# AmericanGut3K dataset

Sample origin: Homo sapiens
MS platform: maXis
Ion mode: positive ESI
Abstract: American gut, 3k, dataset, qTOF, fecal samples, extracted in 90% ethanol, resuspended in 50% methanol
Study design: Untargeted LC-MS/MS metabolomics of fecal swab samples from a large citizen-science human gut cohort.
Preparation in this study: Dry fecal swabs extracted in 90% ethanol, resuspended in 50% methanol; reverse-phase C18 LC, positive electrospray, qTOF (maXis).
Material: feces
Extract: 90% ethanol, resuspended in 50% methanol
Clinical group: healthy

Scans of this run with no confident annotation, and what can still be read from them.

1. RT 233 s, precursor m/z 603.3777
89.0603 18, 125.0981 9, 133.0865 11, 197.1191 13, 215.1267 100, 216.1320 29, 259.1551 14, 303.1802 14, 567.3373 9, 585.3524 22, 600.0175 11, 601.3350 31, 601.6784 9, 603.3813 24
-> By mass alone: 89.0603 C4H9O2+.

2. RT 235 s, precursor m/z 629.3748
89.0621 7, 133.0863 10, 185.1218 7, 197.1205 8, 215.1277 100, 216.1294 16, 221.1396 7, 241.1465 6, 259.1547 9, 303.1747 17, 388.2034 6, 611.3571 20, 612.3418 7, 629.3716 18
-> Likely formula C29H56O14 ([M+H]+, ion C29H57O14+). A better scan would help confirm this.
Assigned peaks: 629.3716 C29H57O14+ (precursor) | 303.1747 C22H23O+ | 259.1547 C13H23O5+ | 215.1277 C11H19O4+
Structure candidates for C29H56O14 [M+H]+, most likely first: C#CCOCCOCCOCCOCCOCCOCCOCCOCCOCCOCCOCCOCCOCCO: 27% | other: 73%

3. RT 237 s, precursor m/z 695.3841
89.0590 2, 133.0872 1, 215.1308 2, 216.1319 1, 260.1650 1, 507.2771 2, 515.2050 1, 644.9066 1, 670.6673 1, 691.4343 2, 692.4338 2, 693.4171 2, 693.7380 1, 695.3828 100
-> Ion formula probably C31H60NaO15+. Another ion of the same compound would help confirm this.

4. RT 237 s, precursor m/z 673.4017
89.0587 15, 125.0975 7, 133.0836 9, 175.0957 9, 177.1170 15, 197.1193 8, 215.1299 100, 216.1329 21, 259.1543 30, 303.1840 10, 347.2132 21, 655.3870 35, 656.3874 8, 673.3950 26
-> Ion formula probably C31H61O15+. A better scan would help confirm this. Some main peaks are unassigned, so the spectrum may be mixed.

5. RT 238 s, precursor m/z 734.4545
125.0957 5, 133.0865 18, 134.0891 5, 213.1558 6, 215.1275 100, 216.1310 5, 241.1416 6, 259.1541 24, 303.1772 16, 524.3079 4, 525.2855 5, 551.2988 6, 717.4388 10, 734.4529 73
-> Likely formula C33H64O16 ([M+NH4]+, ion C33H68NO16+).
Assigned peaks: 734.4529 C33H68NO16+ (precursor) | 259.1541 C13H23O5+ | 241.1416 C13H21O4+ | 215.1275 C11H19O4+ | 125.0957 C8H13O+

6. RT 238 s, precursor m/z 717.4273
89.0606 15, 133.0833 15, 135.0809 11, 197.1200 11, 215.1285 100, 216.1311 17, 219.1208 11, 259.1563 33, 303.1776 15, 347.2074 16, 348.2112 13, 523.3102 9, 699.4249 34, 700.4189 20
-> Likely formula C33H64O16 ([M+H]+, ion C33H65O16+). A better scan would help confirm this.
Assigned peaks: 523.3102 C25H47O11+ | 347.2074 C17H31O7+ | 303.1776 C15H27O6+ | 219.1208 C10H19O5+ | 215.1285 C11H19O4+ | 135.0809 C9H11O+
Structure candidates for C33H64O16 [M+H]+, most likely first: O=C(O)CCCCCCCC(=O)OCCOCCOCCOCCOCCOCCOCCOCCOCCOCCOCCOCCO (in silico): 7% | O=C(CCCCCCCC(=O)OCCOCCOCCOCCOCCOCCO)OCCOCCOCCOCCOCCOCCO (in silico): 3% | other: 90%

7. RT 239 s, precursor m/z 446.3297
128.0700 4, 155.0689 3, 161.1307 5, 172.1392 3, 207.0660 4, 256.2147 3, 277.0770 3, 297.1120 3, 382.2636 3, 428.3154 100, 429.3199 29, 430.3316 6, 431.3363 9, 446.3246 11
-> Ion formula probably C27H44NO4+. A better scan would help confirm this.
Assigned peaks: 446.3246 C27H44NO4+ (precursor) | 428.3154 C27H42NO3+ (loss of H2O)

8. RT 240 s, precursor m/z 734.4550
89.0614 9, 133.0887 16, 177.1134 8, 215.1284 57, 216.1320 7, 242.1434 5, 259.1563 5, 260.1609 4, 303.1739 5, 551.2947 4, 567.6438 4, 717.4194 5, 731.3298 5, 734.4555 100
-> Ion formula probably C33H68NO16+. A better scan would help confirm this.
Assigned peaks: 734.4555 C33H68NO16+ (precursor) | 303.1739 C22H23O+ | 215.1284 C11H19O4+ | 177.1134 C11H15NO+•

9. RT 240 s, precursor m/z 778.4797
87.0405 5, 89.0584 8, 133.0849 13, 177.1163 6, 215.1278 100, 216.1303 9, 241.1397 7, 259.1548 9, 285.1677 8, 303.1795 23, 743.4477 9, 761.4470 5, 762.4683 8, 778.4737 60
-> Likely formula C35H68O17 ([M+NH4]+, ion C35H72NO17+). A better scan would help confirm this.
Assigned peaks: 778.4737 C35H72NO17+ (precursor) | 761.4470 C35H69O17+ (loss of NH3) | 303.1795 C15H27O6+ | 285.1677 C15H25O5+ | 259.1548 C13H23O5+ | 215.1278 C11H19O4+
Structure candidates for C35H68O17 [M+NH4]+, most likely first: O=C(O)CCCCCCCC(=O)OCCOCCOCCOCCOCCOCCOCCOCCOCCOCCOCCOCCOCCO (in silico): 18% | other: 82%

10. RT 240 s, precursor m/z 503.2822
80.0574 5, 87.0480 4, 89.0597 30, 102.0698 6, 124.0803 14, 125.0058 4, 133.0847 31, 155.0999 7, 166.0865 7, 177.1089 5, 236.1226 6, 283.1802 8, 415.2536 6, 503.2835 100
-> Ion formula probably C23H44NaO10+. Another ion of the same compound would help confirm this.

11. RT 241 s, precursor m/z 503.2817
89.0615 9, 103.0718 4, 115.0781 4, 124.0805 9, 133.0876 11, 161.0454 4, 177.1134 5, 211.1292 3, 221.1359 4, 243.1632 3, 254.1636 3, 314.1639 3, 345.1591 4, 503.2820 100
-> Ion formula probably C23H44NaO10+. Another ion of the same compound would help confirm this.

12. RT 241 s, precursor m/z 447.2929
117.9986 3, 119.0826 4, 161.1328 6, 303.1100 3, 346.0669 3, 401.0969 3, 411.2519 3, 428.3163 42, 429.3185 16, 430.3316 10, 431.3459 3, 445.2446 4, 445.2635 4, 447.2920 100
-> Ion formula probably C21H44NaO8+. Another ion of the same compound would help confirm this.

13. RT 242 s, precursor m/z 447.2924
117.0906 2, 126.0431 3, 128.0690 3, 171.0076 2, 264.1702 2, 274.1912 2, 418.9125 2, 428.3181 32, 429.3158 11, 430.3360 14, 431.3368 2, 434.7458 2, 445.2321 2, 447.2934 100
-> Ion formula probably C21H44NaO8+. Another ion of the same compound would help confirm this.

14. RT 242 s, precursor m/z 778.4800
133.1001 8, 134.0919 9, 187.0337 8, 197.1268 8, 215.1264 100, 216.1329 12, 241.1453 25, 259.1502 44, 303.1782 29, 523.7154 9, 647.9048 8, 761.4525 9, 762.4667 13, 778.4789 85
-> Composition C35H72NO17+; not identified further. A better scan would help confirm this.
Assigned peaks: 778.4789 C35H72NO17+ (precursor) | 761.4525 C35H69O17+ (loss of NH3) | 303.1782 C15H27O6+ | 241.1453 C16H19NO+• | 215.1264 C11H19O4+

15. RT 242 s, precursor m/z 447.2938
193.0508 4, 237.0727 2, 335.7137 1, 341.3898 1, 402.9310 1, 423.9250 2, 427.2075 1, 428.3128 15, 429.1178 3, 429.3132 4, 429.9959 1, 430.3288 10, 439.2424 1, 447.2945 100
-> Ion formula probably C21H44NaO8+. Another ion of the same compound would help confirm this.

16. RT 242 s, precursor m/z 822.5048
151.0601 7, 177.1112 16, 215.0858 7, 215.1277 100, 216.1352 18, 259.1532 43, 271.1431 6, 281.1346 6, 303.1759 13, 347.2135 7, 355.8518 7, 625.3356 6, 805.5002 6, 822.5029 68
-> Likely formula C37H72O18 ([M+NH4]+, ion C37H76NO18+). A better scan would help confirm this.
Assigned peaks: 822.5029 C37H76NO18+ (precursor) | 259.1532 C13H23O5+ | 215.1277 C11H19O4+ | 215.0858 C17H11+ | 177.1112 C8H17O4+ | 151.0601 C5H11O5+
Structure candidates for C37H72O18 [M+NH4]+, most likely first: O=C(O)CCCCCCCC(=O)OCCOCCOCCOCCOCCOCCOCCOCCOCCOCCOCCOCCOCCOCCO (in silico): 16% | other: 84%

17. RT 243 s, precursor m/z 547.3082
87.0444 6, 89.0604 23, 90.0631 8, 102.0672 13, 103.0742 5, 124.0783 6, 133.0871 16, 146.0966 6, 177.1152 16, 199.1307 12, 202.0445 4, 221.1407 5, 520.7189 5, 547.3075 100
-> Ion formula probably C27H47O11+. A better scan would help confirm this.

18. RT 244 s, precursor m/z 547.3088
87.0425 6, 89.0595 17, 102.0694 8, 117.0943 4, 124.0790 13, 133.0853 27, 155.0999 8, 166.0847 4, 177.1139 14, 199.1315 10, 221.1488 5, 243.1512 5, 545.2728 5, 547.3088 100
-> Ion formula probably C27H47O11+. A better scan would help confirm this.

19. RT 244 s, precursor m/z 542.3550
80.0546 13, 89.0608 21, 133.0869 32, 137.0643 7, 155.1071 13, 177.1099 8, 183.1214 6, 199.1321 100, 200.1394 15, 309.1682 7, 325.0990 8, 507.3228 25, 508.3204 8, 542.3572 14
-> Ion formula probably C25H52NO11+. A better scan would help confirm this.
Assigned peaks: 542.3572 C25H52NO11+ (precursor) | 199.1321 C11H19O3+ | 155.1071 C9H15O2+

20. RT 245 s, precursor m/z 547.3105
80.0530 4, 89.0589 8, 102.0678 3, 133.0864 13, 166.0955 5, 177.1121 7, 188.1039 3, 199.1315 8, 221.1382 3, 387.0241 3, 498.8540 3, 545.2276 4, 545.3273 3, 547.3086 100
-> Ion formula probably C27H47O11+. A better scan would help confirm this.

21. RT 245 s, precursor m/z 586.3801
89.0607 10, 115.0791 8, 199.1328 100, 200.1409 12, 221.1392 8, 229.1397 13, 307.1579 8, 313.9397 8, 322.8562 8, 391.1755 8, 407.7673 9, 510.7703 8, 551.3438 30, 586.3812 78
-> Likely formula C27H52O12 ([M+NH4]+, ion C27H56NO12+). A better scan would help confirm this.
Assigned peaks: 586.3812 C27H56NO12+ (precursor) | 551.3438 C27H51O11+ (loss of H2O + NH3) | 221.1392 C10H21O5+ | 199.1328 C11H19O3+

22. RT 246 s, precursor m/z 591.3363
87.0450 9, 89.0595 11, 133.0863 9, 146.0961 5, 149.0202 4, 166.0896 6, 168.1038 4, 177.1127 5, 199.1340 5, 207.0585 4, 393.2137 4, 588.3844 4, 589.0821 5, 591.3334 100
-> Ion formula probably C29H51O12+. A better scan would help confirm this.

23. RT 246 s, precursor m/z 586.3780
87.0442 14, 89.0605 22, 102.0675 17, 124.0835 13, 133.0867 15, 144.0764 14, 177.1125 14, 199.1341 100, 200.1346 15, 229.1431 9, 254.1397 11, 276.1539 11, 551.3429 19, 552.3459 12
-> Ion formula probably C27H56NO12+. A better scan would help confirm this.
Assigned peaks: 551.3429 C27H51O11+ (loss of H2O + NH3) | 254.1397 C13H20NO4+ | 229.1431 C12H21O4+ | 199.1341 C14H17N+• | 177.1125 C8H17O4+ | 89.0605 C4H9O2+ | 87.0442 C4H7O2+

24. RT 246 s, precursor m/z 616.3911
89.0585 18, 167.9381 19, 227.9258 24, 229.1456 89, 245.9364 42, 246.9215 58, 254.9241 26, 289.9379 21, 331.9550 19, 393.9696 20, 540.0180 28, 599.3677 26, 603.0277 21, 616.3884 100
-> Ion formula probably C28H58NO13+. A better scan would help confirm this. Some main peaks are unassigned, so the spectrum may be mixed.

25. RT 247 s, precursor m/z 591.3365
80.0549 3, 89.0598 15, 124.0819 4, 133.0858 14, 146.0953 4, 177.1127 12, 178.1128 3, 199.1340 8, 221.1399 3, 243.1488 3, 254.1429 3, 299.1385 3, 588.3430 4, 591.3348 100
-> Ion formula probably C29H51O12+. A better scan would help confirm this.

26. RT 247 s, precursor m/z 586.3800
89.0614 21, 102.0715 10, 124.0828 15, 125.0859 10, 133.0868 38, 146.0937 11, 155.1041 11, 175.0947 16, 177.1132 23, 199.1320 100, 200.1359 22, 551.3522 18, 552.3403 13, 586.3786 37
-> Ion formula probably C27H56NO12+. A better scan would help confirm this.

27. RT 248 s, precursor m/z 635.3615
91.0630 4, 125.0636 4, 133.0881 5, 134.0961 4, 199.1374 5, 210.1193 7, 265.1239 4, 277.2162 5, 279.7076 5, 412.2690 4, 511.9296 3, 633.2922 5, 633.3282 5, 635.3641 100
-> Ion formula probably C29H56NaO13+. Another ion of the same compound would help confirm this.

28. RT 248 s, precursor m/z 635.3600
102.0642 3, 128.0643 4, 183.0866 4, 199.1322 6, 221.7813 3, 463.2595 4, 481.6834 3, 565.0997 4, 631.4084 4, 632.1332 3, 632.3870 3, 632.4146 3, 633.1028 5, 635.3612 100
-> Ion formula probably C29H56NaO13+. Another ion of the same compound would help confirm this.

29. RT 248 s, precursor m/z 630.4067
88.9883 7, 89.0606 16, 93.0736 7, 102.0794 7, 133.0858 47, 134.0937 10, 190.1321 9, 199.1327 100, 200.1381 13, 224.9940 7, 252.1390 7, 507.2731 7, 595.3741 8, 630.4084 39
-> Likely formula C29H56O13 ([M+NH4]+, ion C29H60NO13+). A better scan would help confirm this.
Assigned peaks: 630.4084 C29H60NO13+ (precursor) | 252.1390 C17H18NO+ | 199.1327 C11H19O3+
